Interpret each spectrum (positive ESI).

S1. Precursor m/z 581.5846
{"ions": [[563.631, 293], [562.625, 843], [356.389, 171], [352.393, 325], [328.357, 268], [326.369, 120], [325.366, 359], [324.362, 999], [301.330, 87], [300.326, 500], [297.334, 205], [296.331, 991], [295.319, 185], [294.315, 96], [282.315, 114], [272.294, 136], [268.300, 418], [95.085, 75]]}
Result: Best ion formula, uncertain: C38H77O3+. Another ion of the same compound would help confirm this. Retention 4134 s.

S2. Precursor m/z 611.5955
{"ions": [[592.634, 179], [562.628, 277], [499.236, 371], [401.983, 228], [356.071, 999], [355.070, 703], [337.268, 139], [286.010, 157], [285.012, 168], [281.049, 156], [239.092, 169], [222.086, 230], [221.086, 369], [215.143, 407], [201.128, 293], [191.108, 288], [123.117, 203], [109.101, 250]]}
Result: By mass alone: 123.117 C9H15+, 109.101 C8H13+. Retention 4016 s.

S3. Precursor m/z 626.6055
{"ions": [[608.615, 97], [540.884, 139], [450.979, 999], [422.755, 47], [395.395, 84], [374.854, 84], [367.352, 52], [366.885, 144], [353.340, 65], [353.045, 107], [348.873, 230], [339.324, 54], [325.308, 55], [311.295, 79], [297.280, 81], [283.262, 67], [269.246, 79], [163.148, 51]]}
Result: The ion is C39H80NO4+. A better scan would help confirm this. Retention 4104 s.

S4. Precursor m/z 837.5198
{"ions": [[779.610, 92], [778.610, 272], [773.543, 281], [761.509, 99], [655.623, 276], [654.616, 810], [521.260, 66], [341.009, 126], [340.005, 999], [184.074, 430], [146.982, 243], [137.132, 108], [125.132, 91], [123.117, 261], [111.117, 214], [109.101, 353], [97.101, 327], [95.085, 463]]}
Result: By mass alone: 137.132 C10H17+, 125.132 C9H17+, 123.117 C9H15+, 111.117 C8H15+, 109.101 C8H13+, 97.101 C7H13+, 95.085 C7H11+. Retention 4114 s.

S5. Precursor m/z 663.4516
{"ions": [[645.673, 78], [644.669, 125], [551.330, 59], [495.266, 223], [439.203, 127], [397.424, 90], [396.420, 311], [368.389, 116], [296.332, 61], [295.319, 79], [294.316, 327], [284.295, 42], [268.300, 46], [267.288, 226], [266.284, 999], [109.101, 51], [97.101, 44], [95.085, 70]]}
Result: The ion is C42H64O4P+. A better scan would help confirm this. Some main peaks are unassigned, so the spectrum may be mixed. Retention 4035 s.

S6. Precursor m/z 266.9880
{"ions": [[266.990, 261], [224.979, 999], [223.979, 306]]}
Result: Reads as inorganic or metal-containing ion. Retention 4077 s.

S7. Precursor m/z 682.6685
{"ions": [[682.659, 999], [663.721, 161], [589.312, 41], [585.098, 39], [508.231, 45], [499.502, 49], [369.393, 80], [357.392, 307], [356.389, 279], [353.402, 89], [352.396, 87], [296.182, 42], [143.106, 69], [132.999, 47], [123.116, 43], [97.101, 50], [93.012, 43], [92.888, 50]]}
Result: Best ion formula, uncertain: C43H88NO4+. Retention 4092 s.

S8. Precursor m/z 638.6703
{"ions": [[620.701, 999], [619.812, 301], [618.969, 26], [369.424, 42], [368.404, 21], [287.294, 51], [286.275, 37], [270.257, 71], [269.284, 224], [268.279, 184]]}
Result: Reads as inorganic or metal-containing ion. Retention 4026 s.

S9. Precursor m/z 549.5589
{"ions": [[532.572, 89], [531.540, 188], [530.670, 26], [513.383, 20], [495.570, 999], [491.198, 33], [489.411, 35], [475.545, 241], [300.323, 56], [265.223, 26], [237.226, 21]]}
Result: Best ion formula, uncertain: C37H73O2+. A better scan would help confirm this. Retention 4100 s.

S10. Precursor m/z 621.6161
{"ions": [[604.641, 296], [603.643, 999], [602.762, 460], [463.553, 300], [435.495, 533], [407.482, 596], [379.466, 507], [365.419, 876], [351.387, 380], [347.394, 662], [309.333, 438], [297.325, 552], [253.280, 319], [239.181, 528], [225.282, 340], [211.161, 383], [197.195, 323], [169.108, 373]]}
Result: By mass alone: 169.108 C7H13N4O+. Retention 4094 s.

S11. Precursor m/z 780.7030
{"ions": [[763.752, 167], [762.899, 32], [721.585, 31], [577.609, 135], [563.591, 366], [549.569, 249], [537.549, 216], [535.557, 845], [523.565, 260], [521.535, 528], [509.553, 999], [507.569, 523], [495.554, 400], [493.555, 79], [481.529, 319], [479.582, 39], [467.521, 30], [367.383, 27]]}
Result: Best ion formula, uncertain: C48H94NO6+. A better scan would help confirm this. Retention 4148 s.

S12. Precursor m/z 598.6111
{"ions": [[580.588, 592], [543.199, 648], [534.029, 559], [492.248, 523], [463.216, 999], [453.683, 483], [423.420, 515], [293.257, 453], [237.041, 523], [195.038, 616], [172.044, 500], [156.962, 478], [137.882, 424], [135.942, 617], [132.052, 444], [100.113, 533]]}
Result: Best ion formula, uncertain: C38H80NO3+. A better scan would help confirm this. Retention 4133 s.

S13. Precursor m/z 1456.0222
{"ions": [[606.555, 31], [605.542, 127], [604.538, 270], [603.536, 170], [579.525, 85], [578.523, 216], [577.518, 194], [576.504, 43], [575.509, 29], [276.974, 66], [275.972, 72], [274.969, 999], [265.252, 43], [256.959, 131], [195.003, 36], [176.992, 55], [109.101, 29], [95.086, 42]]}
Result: Best ion formula, uncertain: C81H149O17P2+. Another ion of the same compound would help confirm this. Retention 4041 s.

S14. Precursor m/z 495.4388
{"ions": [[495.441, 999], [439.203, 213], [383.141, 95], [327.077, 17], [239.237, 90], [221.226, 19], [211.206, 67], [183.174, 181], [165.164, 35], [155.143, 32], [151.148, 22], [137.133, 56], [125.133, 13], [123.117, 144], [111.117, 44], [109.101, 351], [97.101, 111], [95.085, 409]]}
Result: Best ion formula, uncertain: C31H59O4+. Retention 4047 s.
Fragment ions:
- 495.441 = C31H59O4+ (precursor)
- 239.237 = C16H31O+
- 221.226 = C16H29+
- 211.206 = C14H27O+
- 183.174 = C12H23O+
- 165.164 = C12H21+
- 155.143 = C10H19O+
- 151.148 = C11H19+
- 137.133 = C10H17+
- 123.117 = C9H15+
- 111.117 = C8H15+
- 109.101 = C8H13+
- 97.101 = C7H13+
- 95.085 = C7H11+

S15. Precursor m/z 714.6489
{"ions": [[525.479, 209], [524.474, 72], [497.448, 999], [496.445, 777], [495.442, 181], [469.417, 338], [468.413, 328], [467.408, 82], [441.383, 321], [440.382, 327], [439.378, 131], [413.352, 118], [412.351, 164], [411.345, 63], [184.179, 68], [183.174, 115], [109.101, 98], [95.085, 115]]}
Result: By mass alone: 109.101 C8H13+, 95.085 C7H11+. Retention 4048 s.

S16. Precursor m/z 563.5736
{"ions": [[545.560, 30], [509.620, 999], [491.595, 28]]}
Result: Reads as inorganic or metal-containing ion. A better scan would help confirm this. Retention 4131 s.

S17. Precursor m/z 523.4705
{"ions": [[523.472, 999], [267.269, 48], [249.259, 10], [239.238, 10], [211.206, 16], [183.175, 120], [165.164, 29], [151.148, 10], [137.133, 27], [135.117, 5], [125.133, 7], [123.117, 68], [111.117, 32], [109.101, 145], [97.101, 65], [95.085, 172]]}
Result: Best ion formula, uncertain: C33H63O4+. Retention 4124 s.
Fragment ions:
- 523.472 = C33H63O4+ (precursor)
- 267.269 = C18H35O+
- 249.259 = C18H33+
- 239.238 = C16H31O+
- 211.206 = C14H27O+
- 183.175 = C12H23O+
- 165.164 = C12H21+
- 151.148 = C11H19+
- 137.133 = C10H17+
- 125.133 = C9H17+
- 123.117 = C9H15+
- 111.117 = C8H15+
- 109.101 = C8H13+
- 97.101 = C7H13+
- 95.085 = C7H11+

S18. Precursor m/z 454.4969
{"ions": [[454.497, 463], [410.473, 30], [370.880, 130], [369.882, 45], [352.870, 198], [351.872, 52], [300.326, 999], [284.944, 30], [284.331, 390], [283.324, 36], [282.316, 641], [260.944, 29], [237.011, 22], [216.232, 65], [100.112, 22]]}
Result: C30H64NO+; most likely C30H64NO as [M]+. No structure assigned. Retention 4142 s.
Fragment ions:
- 454.497 = C30H64NO+ (precursor)
- 300.326 = C19H42NO+
- 284.331 = C19H42N+
- 282.316 = C19H40N+
- 216.232 = C13H30NO+

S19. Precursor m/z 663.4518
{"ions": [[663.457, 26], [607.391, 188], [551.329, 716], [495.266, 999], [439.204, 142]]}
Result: Likely Tris(2,4-di-tert-butylphenyl)phosphate, CC(C)(C)c1ccc(OP(=O)(Oc2ccc(C(C)(C)C)cc2C(C)(C)C)Oc2ccc(C(C)(C)C)cc2C(C)(C)C)c(C(C)(C)C)c1 or a close isomer (C42H63O4P, [M+H]+). Likely class: Organic phosphoric acids and derivatives. Retention 4107 s.
Possible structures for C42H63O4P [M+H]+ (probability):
- Tris(2,4-di-tert-butylphenyl)phosphate, CC(C)(C)c1ccc(OP(=O)(Oc2ccc(C(C)(C)C)cc2C(C)(C)C)Oc2ccc(C(C)(C)C)cc2C(C)(C)C)c(C(C)(C)C)c1, p=0.40
- tris(3,5-ditert-butylphenyl) phosphate, CC(C)(C)c1cc(OP(=O)(Oc2cc(C(C)(C)C)cc(C(C)(C)C)c2)Oc2cc(C(C)(C)C)cc(C(C)(C)C)c2)cc(C(C)(C)C)c1, p=0.04
- other, p=0.56
Fragment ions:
- 663.457 = C42H64O4P+ (precursor)
- 607.391 = C38H56O4P+ (C4H8 lost)
- 551.329 = C34H48O4P+
- 495.266 = C30H40O4P+
- 439.204 = C26H32O4P+

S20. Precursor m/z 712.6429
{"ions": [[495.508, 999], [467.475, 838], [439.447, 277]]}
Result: The ion is C43H86NO6+. A better scan would help confirm this. Some main peaks are unassigned, so the spectrum may be mixed. Retention 4039 s.

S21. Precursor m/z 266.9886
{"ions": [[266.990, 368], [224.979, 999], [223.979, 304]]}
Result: Reads as inorganic or metal-containing ion. Retention 4140 s.

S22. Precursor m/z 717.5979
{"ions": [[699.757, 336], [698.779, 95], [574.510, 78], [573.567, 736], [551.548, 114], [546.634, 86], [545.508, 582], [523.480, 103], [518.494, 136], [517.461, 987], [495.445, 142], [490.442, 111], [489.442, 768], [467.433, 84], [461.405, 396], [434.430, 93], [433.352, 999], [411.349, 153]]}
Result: Best ion formula, uncertain: C43H82NaO6+. A better scan would help confirm this. Retention 4057 s.

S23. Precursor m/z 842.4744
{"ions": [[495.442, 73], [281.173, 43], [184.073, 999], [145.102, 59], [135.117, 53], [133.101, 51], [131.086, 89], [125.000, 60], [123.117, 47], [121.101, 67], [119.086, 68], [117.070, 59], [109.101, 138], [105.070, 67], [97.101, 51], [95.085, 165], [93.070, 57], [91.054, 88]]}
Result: By mass alone: 145.102 C11H13+, 135.117 C10H15+, 133.101 C10H13+, 131.086 C10H11+, 121.101 C9H13+, 119.086 C9H11+, 117.070 C9H9+, 109.101 C8H13+, 105.070 C8H9+, 97.101 C7H13+, 95.085 C7H11+, 93.070 C7H9+, 91.054 C7H7+. Retention 4120 s.

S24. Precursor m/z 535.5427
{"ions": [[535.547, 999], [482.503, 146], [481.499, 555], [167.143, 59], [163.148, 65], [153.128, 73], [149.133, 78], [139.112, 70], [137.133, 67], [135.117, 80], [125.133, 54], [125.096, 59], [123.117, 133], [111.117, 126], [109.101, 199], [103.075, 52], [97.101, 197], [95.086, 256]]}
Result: Reads as inorganic or metal-containing ion. A better scan would help confirm this. Retention 4046 s.

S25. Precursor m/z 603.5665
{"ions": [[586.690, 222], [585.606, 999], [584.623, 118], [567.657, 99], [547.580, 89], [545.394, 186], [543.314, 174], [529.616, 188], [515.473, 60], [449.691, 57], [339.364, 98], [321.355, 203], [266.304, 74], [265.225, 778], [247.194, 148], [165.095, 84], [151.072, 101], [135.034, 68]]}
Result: Best ion formula, uncertain: C38H76NaO3+. Another ion of the same compound would help confirm this. Retention 4136 s.

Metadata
Organism: Homo sapiens
MS platform: LTQ Orbitrap Velos
Preparation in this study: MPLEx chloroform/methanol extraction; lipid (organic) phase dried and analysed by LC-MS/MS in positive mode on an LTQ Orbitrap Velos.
Sample metadata: time: 12 hours; method: lipidomics, positive mode; treatment: mock infection; material: Calu-3 2B4 cells
Title: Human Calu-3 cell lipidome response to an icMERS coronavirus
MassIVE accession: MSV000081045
